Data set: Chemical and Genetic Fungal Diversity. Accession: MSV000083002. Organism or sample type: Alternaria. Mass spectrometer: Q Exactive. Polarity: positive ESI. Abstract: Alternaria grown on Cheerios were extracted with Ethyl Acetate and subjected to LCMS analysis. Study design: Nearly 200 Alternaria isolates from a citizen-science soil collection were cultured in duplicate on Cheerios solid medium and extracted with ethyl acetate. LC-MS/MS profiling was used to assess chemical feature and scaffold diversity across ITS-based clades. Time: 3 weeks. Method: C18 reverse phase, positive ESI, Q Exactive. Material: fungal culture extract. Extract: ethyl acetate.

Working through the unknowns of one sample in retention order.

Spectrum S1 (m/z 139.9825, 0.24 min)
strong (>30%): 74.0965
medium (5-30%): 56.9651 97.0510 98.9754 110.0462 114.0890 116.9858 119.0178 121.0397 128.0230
Likely inorganic or metal-containing ion. This scan alone may not settle the call. Estimated probability 0.78.

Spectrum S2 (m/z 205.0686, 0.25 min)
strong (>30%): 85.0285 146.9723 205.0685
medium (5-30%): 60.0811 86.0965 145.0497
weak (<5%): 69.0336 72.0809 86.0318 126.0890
Small ions: 69.0336 C4H5O+.

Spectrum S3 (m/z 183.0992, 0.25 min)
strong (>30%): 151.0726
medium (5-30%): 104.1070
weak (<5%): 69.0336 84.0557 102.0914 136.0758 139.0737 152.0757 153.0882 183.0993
Tentative composition C6H11N6O+. May be an in-source fragment. Estimated probability 0.90.

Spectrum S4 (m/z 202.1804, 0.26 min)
strong (>30%): 102.0914 [C5H12NO+] 202.1803 [C11H24NO2+ precursor]
medium (5-30%): 62.0603 [C2H8NO+]
weak (<5%): 57.0701 85.0648 [C5H9O+] 86.0965 103.0946 123.1168 [C9H15+ (loss of C2H9NO2)] 139.0727 146.1176 [C7H16NO2+ (loss of C4H8)]
Likely 4-Hydroxy-1-(2-hydroxyethyl)-2,2,6,6-tetramethylpiperidine, CC1(C)CC(O)CC(C)(C)N1CCO (C11H23NO2, [M+H]+). Likely class: Piperidines. Estimated probability 0.78.
Chance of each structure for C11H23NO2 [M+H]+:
78% 4-Hydroxy-1-(2-hydroxyethyl)-2,2,6,6-tetramethylpiperidine, CC1(C)CC(O)CC(C)(C)N1CCO
4% 1-(2-hydroxyethyl)-2,2,5,6-tetramethylpiperidin-4-ol, CC1C(O)CC(C)(C)N(CCO)C1C
4% 1-(2-hydroxyethyl)-2,2,5,5-tetramethylpiperidin-4-ol, CC1(C)CN(CCO)C(C)(C)CC1O
14% something else

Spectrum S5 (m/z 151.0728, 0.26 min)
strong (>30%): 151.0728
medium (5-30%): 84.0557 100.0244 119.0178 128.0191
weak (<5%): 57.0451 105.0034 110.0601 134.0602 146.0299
Small ions: 110.0601 C6H8NO+, 84.0557 C3H6N3+, 57.0451 C2H5N2+.

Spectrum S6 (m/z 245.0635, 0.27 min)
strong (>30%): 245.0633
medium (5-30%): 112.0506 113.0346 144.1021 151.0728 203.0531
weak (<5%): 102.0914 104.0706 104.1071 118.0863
Losses from the precursor: C2H2O to 203.0531. Small ions: 113.0346 C4H5N2O2+, 112.0506 C4H6N3O+.

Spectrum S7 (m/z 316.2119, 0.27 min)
strong (>30%): 216.1231 [C10H18NO4+] 316.2117 [C16H30NO5+ precursor]
medium (5-30%): 102.0914 [C5H12NO+] 118.0863 [C5H12NO2+] 123.1168 [C9H15+] 159.0652 [C7H11O4+] 176.0918 [C7H14NO4+] 214.9630
weak (<5%): 85.0648 [C5H9O+] 116.1070 [C6H14NO+]
Tentatively COC(=O)CCC(=O)OCCN1C(C)(C)CC(O)CC1(C)C (C16H29NO5, [M+H]+). Estimated probability 0.63.
Chance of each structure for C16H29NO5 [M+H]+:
63% COC(=O)CCC(=O)OCCN1C(C)(C)CC(O)CC1(C)C
6% C=C(CC(=O)OC)OOCCN1C(C)(C)CC(O)CC1(C)C
3% COC(=O)CCC(=O)OCCN1C(C)(C)CCC(O)C1(C)C
28% something else

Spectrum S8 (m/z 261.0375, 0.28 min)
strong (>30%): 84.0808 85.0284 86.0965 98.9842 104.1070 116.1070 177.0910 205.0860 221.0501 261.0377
Losses from the precursor: C6H10O5 to 98.9842. Small ions: 85.0284 C4H5O2+, 84.0808 C5H10N+.

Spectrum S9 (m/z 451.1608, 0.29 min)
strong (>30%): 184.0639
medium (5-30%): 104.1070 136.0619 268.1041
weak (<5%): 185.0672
Small ions: 136.0619 C5H6N5+, 104.1070 C5H14NO+.

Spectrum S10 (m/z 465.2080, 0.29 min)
strong (>30%): 98.0601 [C5H8NO+] 303.1550 [C13H23N2O6+] 465.2078 [C19H33N2O11+ precursor]
medium (5-30%): 99.0441 [C5H7O2+] 116.0706 [C5H10NO2+] 188.0918 [C8H14NO4+] 218.0812 [C12H12NO3+] 235.1077 [C12H15N2O3+] 250.1074 [C13H16NO4+] 304.1622
Tentatively COC1=C(NC(CCC(N)=O)COC2OC(CO)C(O)C(O)C2O)CC(O)(CO)CC1=O or a related isomer (C19H32N2O11, [M+H]+). Estimated probability 0.52.
Chance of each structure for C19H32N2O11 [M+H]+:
26% COC1=C(NC(CCC(N)=O)COC2OC(CO)C(O)C(O)C2O)CC(O)(CO)CC1=O
13% COC1=C(NC(CCC(N)=O)COC2C(CO)OC(O)C(O)C2O)CC(O)(CO)CC1=O
61% something else

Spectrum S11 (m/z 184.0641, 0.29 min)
strong (>30%): 104.1070 [C5H14NO+ choline] 151.0727 184.0638 [C5H14NO4S+ precursor]
medium (5-30%): 152.0756 166.0497
weak (<5%): 86.0964 [C5H12N+ (loss of H2O4S)] 102.0914 105.1103 125.0597 139.0755
Likely choline sulfate, C[N+](C)(C)CCOS(=O)(=O)[O-] (C5H13NO4S, [M+H]+). Likely class: Organic sulfuric acids and derivatives. This scan alone may not settle the call. Estimated probability 0.78.
Chance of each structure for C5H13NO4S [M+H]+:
78% choline sulfate, C[N+](C)(C)CCOS(=O)(=O)[O-]
22% something else

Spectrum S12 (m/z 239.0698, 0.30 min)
strong (>30%): 148.0428 [C5H10NO2S+ (loss of C2H5NO3)] 152.0377 [C4H10NO3S+ (loss of C3H5NO2)] 198.1126
medium (5-30%): 56.0498 [C3H6N+] 88.0394 [C3H6NO2+] 102.0551 [C4H8NO2+] 106.0322 [C3H8NOS+] 153.0910 187.0603 239.0698 [C7H15N2O5S+ precursor]
Composition C7H15N2O5S+; not identified further. Likely class: Carboxylic acids and derivatives. Estimated probability 0.99.

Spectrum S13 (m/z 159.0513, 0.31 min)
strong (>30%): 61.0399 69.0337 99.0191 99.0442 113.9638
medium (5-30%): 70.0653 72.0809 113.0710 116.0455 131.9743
Ion C4H7N4O3+, likely [M+H]+ of C4H6N4O3; structure open.

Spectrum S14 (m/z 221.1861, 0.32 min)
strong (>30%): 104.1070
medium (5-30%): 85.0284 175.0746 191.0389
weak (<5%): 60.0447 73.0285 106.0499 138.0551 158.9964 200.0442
Candidate ion formulas, none certain: C10H25N2O3+ 0.20. Small ions: 104.1070 C5H14NO+.

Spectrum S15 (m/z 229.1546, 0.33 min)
strong (>30%): 229.1546 [C11H21N2O3+ precursor]
medium (5-30%): 70.0653 [C4H8N+] 109.1014 [C8H13+] 114.0663 116.0707 [C5H10NO2+] 142.0865 [C7H12NO2+ (loss of C4H9NO)] 166.0475 166.0977 184.0639
weak (<5%): 84.0809 [C5H10N+]
Ion C11H21N2O3+, likely [M+H]+ of C11H20N2O3; structure open. This scan alone may not settle the call. Estimated probability 0.76.
